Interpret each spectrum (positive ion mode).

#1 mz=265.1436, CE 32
56.9651	4
84.9597	4
135.0440	4 = C8H7O2+
146.9729	4
153.0553	5 = C8H9O3+
167.0712	5 = C9H11O3+ (C6H10O lost)
202.9850	6
220.9907	9
223.1330	100 = C13H19O3+ (C2H2O lost)
227.9517	6
232.9968	5
233.0866	5
251.0051	5
251.0943	24
Tentative composition C15H21O4+. The spectrum may be mixed. RT 13.3 min.

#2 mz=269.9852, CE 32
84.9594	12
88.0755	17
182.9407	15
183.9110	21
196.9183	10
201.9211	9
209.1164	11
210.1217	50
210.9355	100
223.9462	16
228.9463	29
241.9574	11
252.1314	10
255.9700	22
Likely inorganic or metal-containing ion. The spectrum may be mixed. RT 13.4 min.

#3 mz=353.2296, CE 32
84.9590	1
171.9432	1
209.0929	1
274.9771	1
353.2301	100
Tentative composition C18H34NaO5+. A better scan would help confirm this. RT 13.4 min.

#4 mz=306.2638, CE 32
55.0547	8 = C4H7+
73.0648	100 = C4H9O+
84.9603	3
145.1222	21 = C8H17O2+
202.8725	5
203.8739	7
219.8691	12
220.8803	6
221.8838	12
246.9033	3
291.9582	4
Tentative composition C16H36NO4+. This ion alone may not settle the call. RT 13.4 min.

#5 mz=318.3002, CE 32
56.0495	2 = C3H6N+
57.0698	2 = C4H9+
58.0651	2 = C3H8N+
74.0601	4 = C3H8NO+
88.0755	7 = C4H10NO+
118.0855	3 = C5H12NO2+
122.0812	5 = C4H12NO3+
202.8736	6
218.8680	6
220.8842	7
270.2788	23 = C17H36NO+ (CH4O2 lost)
300.2898	2 = C18H38NO2+ (H2O lost)
304.9401	3
318.2998	100 = precursor
Ion C18H40NO3+, likely [M+H]+ of C18H39NO3; structure open. Class: Organonitrogen compounds. RT 13.4 min.
Chance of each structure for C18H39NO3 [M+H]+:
N,N-bis(2-hydroxyethyl)tetradecan-1-amine oxide, CCCCCCCCCCCCCC[N+]([O-])(CCO)CCO (0.43)
something else (0.57)

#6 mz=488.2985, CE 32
98.0207	1 = C2H5NNaO2+
122.0638	1
122.0848	1
413.2671	9 = C24H38NaO4+ (C2H5NO2 lost)
452.2755	1
470.2872	7 = C26H41NNaO5+ (H2O lost)
488.2982	100 = precursor
Likely glycocholic acid, CC(CCC(=O)NCC(=O)O)C1CCC2C3C(O)CC4CC(O)CCC4(C)C3CC(O)C12C or a close isomer (C26H43NO6, [M+Na]+). RT 13.4 min.
Chance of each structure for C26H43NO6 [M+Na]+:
glycocholic acid, CC(CCC(=O)NCC(=O)O)C1CCC2C3C(O)CC4CC(O)CCC4(C)C3CC(O)C12C (0.37)
CC(CCC(=O)NCC(=O)O)C1CCC2C3CC(O)C4CC(O)CCC4(C)C3CC(O)C12C (0.11)
CC(CCC(=O)NCC(=O)O)C1CCC2C3(O)CCC4CC(O)CCC4(C)C3CC(O)C12C (0.05)
something else (0.47)

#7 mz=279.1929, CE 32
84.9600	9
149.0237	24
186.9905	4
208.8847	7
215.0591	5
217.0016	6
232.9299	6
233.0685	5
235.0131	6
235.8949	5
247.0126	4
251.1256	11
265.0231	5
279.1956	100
No confident formula. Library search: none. RT 13.4 min.

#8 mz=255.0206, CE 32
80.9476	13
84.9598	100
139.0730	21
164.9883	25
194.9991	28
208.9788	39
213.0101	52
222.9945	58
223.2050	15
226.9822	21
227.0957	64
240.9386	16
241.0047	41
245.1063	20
Reads as calcium adduct ion (CaC6H15O6S+). The spectrum may be mixed. RT 13.4 min.

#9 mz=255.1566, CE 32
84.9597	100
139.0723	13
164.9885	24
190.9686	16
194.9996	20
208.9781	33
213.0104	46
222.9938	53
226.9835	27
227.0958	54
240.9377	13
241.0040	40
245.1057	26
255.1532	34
No confident formula. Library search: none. The spectrum may be mixed. RT 13.4 min.

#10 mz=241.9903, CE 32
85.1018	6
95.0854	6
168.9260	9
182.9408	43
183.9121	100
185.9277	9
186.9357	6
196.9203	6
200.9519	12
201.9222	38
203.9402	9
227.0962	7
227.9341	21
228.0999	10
Likely inorganic or metal-containing ion. The spectrum may be mixed. RT 13.4 min.

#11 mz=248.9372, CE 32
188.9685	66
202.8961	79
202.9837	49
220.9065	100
Likely inorganic or metal-containing ion. The spectrum may be mixed. RT 13.4 min.

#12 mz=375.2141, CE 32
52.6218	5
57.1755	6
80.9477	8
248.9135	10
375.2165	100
Tentative composition C20H32NaO5+. A better scan would help confirm this. RT 13.4 min.

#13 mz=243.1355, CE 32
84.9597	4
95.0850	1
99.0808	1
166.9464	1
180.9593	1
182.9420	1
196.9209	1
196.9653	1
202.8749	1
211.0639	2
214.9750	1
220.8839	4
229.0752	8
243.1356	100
By mass alone: 99.0808 C6H11O+. No confident formula. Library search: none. RT 13.4 min.

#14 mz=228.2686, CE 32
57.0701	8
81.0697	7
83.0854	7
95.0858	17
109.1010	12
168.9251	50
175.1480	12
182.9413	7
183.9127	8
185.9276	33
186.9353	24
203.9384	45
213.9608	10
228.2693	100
Tentative composition C15H34N+. The call may need more than this one scan. Much of the strong signal is not assigned to this ion. The spectrum may be mixed. RT 13.4 min.

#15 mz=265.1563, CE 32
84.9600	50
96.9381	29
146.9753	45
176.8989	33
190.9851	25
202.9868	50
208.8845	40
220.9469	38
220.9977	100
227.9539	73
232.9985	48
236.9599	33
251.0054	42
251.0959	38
Tentative composition C14H26KO2+. This ion alone may not settle the call. The spectrum may be mixed. RT 13.4 min.

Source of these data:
Species: Homo sapiens
Instrument: Thermo Q Exactive HF-X Orbitrap
Material: NIST SRM 1950 blood plasma
Run type: standard
Run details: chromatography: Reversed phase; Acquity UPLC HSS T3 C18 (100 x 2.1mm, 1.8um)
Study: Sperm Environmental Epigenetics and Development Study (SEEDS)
